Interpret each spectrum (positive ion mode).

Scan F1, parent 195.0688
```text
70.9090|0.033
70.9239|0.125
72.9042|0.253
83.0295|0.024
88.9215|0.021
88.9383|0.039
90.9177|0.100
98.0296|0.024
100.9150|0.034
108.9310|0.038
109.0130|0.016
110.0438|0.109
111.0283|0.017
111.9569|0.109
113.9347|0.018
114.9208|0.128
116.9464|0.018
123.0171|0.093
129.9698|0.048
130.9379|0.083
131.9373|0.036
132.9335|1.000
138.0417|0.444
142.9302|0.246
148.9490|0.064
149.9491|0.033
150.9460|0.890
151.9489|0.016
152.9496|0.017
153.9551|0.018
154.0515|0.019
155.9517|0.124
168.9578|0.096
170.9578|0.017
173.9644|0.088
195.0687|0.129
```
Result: Reads as inorganic or metal-containing ion. tR 9.5 min.

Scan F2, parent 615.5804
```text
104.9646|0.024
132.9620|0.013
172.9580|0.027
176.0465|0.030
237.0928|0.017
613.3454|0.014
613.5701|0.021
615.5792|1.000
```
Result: Reads as inorganic or metal-containing ion. tR 8.9 min.

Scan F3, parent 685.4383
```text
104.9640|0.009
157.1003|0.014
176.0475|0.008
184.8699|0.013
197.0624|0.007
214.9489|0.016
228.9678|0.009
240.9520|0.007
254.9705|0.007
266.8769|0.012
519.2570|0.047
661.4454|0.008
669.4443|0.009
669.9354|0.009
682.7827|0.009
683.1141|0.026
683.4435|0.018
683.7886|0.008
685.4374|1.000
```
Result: The ion is C42H63NaO4P+. This ion alone may not settle the call. tR 7.0 min.

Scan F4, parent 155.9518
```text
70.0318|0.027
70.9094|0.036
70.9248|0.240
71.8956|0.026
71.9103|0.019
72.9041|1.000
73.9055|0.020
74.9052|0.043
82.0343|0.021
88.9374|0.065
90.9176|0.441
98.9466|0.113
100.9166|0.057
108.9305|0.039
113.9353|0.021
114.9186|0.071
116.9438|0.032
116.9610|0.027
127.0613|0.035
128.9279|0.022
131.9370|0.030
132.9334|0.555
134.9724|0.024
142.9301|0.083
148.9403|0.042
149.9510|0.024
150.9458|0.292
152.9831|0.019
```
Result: Reads as inorganic or metal-containing ion. tR 9.5 min.

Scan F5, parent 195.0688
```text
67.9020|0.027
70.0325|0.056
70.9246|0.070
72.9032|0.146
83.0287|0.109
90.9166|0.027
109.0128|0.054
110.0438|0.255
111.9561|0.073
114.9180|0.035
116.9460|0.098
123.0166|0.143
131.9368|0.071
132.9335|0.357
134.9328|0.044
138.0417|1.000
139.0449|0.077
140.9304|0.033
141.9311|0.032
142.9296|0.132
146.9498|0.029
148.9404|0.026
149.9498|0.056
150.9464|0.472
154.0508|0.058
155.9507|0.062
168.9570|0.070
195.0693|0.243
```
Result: Reads as inorganic or metal-containing ion. A better scan would help confirm this. tR 9.4 min.

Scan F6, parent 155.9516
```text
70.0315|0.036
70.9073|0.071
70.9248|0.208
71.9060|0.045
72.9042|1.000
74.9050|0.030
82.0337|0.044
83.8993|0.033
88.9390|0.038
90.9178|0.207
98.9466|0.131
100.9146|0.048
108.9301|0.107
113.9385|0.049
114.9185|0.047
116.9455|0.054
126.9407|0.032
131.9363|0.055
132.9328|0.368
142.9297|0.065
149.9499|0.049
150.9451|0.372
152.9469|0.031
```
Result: Reads as inorganic or metal-containing ion. tR 9.5 min.

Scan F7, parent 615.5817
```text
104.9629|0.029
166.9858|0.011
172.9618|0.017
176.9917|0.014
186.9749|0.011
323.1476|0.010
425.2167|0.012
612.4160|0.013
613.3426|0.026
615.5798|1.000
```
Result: Reads as inorganic or metal-containing ion. A better scan would help confirm this. tR 9.0 min.

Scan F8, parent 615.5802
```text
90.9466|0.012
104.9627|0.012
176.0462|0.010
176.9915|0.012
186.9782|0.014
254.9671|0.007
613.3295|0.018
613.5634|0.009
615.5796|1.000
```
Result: Reads as inorganic or metal-containing ion. tR 9.0 min.

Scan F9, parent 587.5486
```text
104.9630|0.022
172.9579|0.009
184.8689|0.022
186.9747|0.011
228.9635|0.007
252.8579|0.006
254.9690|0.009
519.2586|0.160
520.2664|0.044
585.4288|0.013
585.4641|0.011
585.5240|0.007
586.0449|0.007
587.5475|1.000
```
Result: Reads as inorganic or metal-containing ion. A better scan would help confirm this. tR 7.1 min.

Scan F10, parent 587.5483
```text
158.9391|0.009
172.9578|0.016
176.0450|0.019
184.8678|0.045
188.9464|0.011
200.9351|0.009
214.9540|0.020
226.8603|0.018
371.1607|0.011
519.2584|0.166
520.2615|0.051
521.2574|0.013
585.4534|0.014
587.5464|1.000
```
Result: Reads as inorganic or metal-containing ion. A better scan would help confirm this. tR 7.0 min.

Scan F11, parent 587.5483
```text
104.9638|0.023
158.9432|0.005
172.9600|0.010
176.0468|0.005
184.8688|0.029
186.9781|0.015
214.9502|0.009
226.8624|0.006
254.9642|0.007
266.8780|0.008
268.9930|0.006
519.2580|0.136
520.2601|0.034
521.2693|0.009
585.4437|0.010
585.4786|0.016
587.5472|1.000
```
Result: Reads as inorganic or metal-containing ion. A better scan would help confirm this. tR 7.1 min.

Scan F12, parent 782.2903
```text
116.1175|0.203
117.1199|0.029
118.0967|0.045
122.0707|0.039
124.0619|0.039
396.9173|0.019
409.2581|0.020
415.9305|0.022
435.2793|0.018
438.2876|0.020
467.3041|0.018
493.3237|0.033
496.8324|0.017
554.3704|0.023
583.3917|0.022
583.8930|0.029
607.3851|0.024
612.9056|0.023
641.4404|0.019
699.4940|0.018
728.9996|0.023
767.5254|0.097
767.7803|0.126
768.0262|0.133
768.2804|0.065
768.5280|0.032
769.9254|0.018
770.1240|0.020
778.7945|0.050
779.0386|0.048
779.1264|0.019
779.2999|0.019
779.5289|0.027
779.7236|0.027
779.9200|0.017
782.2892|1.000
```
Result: By mass alone: 122.0707 C6H8N3+, 118.0967 C4H12N3O+, 116.1175 C5H14N3+. tR 8.5 min.

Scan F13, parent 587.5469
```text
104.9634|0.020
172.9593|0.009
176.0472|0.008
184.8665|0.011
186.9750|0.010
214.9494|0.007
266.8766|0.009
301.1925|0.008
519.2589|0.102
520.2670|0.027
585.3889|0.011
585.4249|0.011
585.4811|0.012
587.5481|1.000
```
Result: Reads as inorganic or metal-containing ion. A better scan would help confirm this. tR 7.1 min.

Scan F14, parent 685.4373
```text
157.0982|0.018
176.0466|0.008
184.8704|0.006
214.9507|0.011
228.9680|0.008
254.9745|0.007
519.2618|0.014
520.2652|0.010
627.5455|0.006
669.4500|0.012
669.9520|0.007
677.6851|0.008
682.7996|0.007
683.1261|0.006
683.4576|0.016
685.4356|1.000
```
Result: The ion is C42H63NaO4P+. This ion alone may not settle the call. tR 7.1 min.

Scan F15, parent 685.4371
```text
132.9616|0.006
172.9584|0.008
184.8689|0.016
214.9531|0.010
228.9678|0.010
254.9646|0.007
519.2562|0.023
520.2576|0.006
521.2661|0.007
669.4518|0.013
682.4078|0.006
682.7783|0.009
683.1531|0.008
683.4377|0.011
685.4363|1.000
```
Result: The ion is C42H63NaO4P+. This ion alone may not settle the call. tR 7.1 min.

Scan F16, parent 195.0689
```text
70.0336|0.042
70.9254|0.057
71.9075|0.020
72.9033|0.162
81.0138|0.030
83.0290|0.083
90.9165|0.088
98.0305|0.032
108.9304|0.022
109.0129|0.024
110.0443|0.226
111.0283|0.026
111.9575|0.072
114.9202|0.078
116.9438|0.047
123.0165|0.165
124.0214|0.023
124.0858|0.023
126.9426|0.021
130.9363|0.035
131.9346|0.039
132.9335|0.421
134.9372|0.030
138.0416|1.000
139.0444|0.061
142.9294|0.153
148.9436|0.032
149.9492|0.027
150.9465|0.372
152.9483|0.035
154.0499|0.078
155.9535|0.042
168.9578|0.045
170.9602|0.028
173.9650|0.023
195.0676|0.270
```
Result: Reads as inorganic or metal-containing ion. A better scan would help confirm this. tR 9.5 min.

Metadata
Species: Paenibacillus
MS platform: impact HD
Preparation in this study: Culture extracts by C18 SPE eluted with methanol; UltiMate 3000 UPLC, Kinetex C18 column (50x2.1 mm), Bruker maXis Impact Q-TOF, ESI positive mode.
Sample: treatment: no additive; material: bacterial culture extract; time: 48 h; medium: Nutrient Broth
Title: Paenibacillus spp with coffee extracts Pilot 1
